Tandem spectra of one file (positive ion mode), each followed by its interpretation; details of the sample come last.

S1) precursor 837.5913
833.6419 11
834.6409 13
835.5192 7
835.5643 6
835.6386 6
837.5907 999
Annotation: Best ion formula, uncertain: C42H86NaO14+. This ion alone may not settle the call. Retention time: 7.6 min.

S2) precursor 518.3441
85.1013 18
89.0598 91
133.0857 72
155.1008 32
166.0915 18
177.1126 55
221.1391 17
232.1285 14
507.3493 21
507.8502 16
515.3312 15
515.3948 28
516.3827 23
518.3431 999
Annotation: Low-mass fragments fit 133.0857 C6H13O3+, 89.0598 C4H9O2+, 85.1013 C6H13+. No confident formula. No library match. Retention time: 7.5 min.

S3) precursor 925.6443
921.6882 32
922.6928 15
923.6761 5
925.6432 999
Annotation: Best ion formula, uncertain: C46H94NaO16+. This ion alone may not settle the call. Retention time: 7.5 min.

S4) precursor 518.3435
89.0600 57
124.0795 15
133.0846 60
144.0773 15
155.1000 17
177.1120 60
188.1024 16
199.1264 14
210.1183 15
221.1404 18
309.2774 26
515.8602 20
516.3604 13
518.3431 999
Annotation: Low-mass fragments fit 89.0600 C4H9O2+. Formula candidates: C25H48N3O8+ (score 0.08, explains 54%). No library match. Retention time: 7.5 min.

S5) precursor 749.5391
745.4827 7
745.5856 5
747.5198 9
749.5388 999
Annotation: Best ion formula, uncertain: C38H78NaO12+. This ion alone may not settle the call. Retention time: 7.6 min.

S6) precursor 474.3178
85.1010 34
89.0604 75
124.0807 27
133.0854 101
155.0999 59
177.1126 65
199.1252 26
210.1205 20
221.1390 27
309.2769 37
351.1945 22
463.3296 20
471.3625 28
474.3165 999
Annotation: Low-mass fragments fit 85.1010 C6H13+. No confident formula. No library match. Retention time: 7.6 min.

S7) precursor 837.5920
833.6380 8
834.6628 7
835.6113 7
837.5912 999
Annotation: Best ion formula, uncertain: C42H86NaO14+. This ion alone may not settle the call. Retention time: 7.6 min.

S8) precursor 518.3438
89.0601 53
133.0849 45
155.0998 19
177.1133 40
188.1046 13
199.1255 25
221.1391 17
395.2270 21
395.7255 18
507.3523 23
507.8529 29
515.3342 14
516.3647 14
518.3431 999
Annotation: Low-mass fragments fit 89.0601 C4H9O2+. No confident formula. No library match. Retention time: 7.5 min.

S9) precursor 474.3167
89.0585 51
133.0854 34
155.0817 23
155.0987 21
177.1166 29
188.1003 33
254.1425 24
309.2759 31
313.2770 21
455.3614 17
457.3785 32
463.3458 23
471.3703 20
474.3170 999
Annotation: Low-mass fragments fit 155.0817 C7H11N2O2+. No confident formula. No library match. Retention time: 7.6 min.

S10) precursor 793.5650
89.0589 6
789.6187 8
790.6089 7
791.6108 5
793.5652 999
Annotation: Best ion formula, uncertain: C40H82NaO13+. This ion alone may not settle the call. Retention time: 7.6 min.

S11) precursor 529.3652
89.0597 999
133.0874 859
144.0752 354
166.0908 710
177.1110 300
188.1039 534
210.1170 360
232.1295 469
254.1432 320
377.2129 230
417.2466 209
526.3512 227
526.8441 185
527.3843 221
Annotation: Low-mass fragments fit 89.0597 C4H9O2+. No confident formula. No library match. Retention time: 7.5 min.

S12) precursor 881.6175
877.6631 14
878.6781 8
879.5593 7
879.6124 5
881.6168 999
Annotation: Best ion formula, uncertain: C44H90NaO15+. This ion alone may not settle the call. Retention time: 7.6 min.

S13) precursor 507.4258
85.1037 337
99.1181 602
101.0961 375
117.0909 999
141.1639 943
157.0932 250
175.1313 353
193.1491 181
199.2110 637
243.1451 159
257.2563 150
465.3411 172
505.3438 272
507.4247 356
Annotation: Best ion formula, uncertain: C28H59O7+. Some main peaks are unassigned, so the spectrum may be mixed. Retention time: 7.6 min.

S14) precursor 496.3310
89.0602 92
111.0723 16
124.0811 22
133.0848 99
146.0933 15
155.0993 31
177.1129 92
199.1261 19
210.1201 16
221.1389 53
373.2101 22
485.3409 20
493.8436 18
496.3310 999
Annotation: Low-mass fragments fit 89.0602 C4H9O2+. No confident formula. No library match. Retention time: 7.5 min.

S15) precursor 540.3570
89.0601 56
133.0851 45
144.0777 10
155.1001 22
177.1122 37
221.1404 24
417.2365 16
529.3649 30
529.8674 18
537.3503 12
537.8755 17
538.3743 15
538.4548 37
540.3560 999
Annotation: Low-mass fragments fit 89.0601 C4H9O2+. No confident formula. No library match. Retention time: 7.5 min.

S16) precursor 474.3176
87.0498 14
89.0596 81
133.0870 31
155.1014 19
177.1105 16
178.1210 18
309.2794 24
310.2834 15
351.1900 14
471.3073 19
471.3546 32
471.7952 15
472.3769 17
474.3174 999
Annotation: Low-mass fragments fit 89.0596 C4H9O2+. No confident formula. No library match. Retention time: 7.6 min.

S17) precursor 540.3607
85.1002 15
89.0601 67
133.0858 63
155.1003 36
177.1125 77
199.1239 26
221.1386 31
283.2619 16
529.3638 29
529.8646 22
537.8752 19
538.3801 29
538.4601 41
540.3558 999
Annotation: Low-mass fragments fit 133.0858 C6H13O3+, 89.0601 C4H9O2+. No confident formula. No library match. Retention time: 7.5 min.

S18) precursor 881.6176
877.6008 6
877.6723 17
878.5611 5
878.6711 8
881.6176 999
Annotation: Best ion formula, uncertain: C44H90NaO15+. This ion alone may not settle the call. Retention time: 7.6 min.

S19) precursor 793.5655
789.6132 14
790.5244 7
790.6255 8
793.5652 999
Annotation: Best ion formula, uncertain: C40H82NaO13+. This ion alone may not settle the call. Retention time: 7.6 min.

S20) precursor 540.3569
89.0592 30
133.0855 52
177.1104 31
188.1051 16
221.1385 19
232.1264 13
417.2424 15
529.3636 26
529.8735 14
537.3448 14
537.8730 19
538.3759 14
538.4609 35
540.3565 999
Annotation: Low-mass fragments fit 133.0855 C6H13O3+, 89.0592 C4H9O2+. No confident formula. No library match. Retention time: 7.5 min.

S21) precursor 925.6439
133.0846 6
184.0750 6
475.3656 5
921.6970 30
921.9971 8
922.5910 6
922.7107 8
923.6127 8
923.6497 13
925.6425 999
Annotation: Best ion formula, uncertain: C46H94NaO16+. This ion alone may not settle the call. Retention time: 7.6 min.

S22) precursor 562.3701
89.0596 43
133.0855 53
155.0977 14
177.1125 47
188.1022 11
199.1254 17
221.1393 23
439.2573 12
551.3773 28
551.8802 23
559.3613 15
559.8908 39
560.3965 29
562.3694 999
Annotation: Low-mass fragments fit 133.0855 C6H13O3+, 89.0596 C4H9O2+. No confident formula. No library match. Retention time: 7.5 min.

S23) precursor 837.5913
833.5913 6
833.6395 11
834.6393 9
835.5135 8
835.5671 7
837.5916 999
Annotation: Best ion formula, uncertain: C42H86NaO14+. This ion alone may not settle the call. Retention time: 7.6 min.

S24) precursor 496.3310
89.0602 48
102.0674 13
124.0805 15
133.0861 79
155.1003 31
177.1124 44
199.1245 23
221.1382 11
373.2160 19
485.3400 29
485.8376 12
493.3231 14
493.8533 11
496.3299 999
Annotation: Low-mass fragments fit 133.0861 C6H13O3+, 89.0602 C4H9O2+. No confident formula. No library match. Retention time: 7.5 min.

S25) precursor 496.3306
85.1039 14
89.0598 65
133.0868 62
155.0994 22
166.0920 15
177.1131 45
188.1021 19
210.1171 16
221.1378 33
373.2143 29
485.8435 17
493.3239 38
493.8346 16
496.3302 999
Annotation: Best ion formula, uncertain: C24H50NO7S+. Retention time: 7.5 min.

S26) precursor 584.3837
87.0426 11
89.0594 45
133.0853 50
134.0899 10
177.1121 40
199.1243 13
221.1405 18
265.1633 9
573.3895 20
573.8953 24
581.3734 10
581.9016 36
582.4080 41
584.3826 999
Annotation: Low-mass fragments fit 89.0594 C4H9O2+. No confident formula. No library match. Retention time: 7.5 min.

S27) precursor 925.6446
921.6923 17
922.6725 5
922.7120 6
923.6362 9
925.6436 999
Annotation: Best ion formula, uncertain: C46H94NaO16+. This ion alone may not settle the call. Retention time: 7.6 min.

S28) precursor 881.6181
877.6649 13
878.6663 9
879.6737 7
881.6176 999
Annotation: Best ion formula, uncertain: C44H90NaO15+. This ion alone may not settle the call. Retention time: 7.6 min.

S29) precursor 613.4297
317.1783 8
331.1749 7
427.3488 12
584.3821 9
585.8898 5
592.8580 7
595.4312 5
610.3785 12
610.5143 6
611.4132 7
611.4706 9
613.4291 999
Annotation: Best ion formula, uncertain: C32H62NaO9+. A better scan would help confirm this. Retention time: 7.5 min.
